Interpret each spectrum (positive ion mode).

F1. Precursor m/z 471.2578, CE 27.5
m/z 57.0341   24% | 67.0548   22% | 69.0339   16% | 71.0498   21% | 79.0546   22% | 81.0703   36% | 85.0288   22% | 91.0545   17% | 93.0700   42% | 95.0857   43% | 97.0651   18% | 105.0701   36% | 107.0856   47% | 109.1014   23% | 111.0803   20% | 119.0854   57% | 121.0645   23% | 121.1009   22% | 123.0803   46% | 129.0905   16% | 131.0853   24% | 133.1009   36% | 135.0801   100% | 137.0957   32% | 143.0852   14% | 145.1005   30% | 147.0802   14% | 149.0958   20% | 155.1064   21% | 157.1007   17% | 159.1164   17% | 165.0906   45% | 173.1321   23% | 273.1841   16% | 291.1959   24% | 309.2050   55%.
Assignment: Ion formula probably C24H39O9+. Confidence 0.78.
Peak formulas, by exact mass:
  m/z 57.0341 C3H5O+
  m/z 67.0548 C5H7+
  m/z 69.0339 C4H5O+
  m/z 71.0498 C4H7O+
  m/z 79.0546 C6H7+
  m/z 81.0703 C6H9+
  m/z 85.0288 C4H5O2+
  m/z 91.0545 C7H7+
  m/z 93.0700 C7H9+
  m/z 95.0857 C7H11+
  m/z 97.0651 C6H9O+
  m/z 105.0701 C8H9+
  m/z 107.0856 C8H11+
  m/z 109.1014 C8H13+
  m/z 111.0803 C7H11O+
  m/z 119.0854 C9H11+
  m/z 121.0645 C8H9O+
  m/z 121.1009 C9H13+
  m/z 123.0803 C8H11O+
  m/z 129.0905 C7H13O2+
  m/z 131.0853 C10H11+
  m/z 133.1009 C10H13+
  m/z 135.0801 C9H11O+
  m/z 137.0957 C9H13O+
  m/z 143.0852 C11H11+
  m/z 145.1005 C11H13+
  m/z 147.0802 C10H11O+
  m/z 149.0958 C10H13O+
  m/z 155.1064 C9H15O2+
  m/z 157.1007 C12H13+
  m/z 159.1164 C12H15+
  m/z 165.0906 C10H13O2+
  m/z 173.1321 C13H17+
  m/z 273.1841 C18H25O2+ (loss of C6H14O7)
  m/z 291.1959 C18H27O3+ (loss of C6H12O6)
  m/z 309.2050 C18H29O4+ (loss of C6H10O5)

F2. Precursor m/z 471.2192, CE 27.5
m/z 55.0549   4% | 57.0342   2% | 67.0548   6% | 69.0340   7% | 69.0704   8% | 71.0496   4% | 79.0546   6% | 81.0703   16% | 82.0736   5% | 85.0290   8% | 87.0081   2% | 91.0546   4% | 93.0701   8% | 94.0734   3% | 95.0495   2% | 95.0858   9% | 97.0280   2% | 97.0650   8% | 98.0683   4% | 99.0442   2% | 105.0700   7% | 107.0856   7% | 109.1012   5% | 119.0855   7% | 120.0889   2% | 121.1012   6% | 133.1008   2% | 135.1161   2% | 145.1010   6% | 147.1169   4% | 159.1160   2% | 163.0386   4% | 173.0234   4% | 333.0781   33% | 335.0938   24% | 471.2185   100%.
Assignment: Ion formula probably C21H36NaO10+. Confidence 0.84.
Peak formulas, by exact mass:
  m/z 55.0549 C4H7+
  m/z 57.0342 C3H5O+
  m/z 67.0548 C5H7+
  m/z 69.0340 C4H5O+
  m/z 69.0704 C5H9+
  m/z 71.0496 C4H7O+
  m/z 79.0546 C6H7+
  m/z 81.0703 C6H9+
  m/z 85.0290 C4H5O2+
  m/z 87.0081 C3H3O3+
  m/z 91.0546 C7H7+
  m/z 93.0701 C7H9+
  m/z 95.0495 C6H7O+
  m/z 95.0858 C7H11+
  m/z 97.0280 C5H5O2+
  m/z 97.0650 C6H9O+
  m/z 99.0442 C5H7O2+
  m/z 105.0700 C8H9+
  m/z 107.0856 C8H11+
  m/z 109.1012 C8H13+
  m/z 119.0855 C9H11+
  m/z 121.1012 C9H13+
  m/z 133.1008 C10H13+
  m/z 135.1161 C10H15+
  m/z 145.1010 C11H13+
  m/z 147.1169 C11H15+
  m/z 159.1160 C12H15+
  m/z 163.0386 C9H7O3+
  m/z 333.0781 C11H18NaO10+ (loss of C10H18)
  m/z 335.0938 C11H20NaO10+ (loss of C10H16)
  m/z 471.2185 C21H36NaO10+ (precursor)

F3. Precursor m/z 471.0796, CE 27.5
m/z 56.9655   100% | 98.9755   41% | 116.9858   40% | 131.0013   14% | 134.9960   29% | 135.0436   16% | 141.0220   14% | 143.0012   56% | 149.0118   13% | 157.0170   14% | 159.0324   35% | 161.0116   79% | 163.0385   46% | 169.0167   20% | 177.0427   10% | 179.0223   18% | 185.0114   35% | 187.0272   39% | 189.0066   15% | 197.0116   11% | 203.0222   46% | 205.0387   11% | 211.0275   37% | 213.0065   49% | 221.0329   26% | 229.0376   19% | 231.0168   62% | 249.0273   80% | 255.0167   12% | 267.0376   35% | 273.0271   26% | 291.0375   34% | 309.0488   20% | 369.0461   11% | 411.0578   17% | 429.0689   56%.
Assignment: Likely calcium adduct ion: CaC18H23O12+. Confidence 0.84.

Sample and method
Study organism: Nerium oleander
Mass spectrometer: Q Exactive
Project: Reference metabolome of Nerium oleander, several tissues, redundant spectra removed
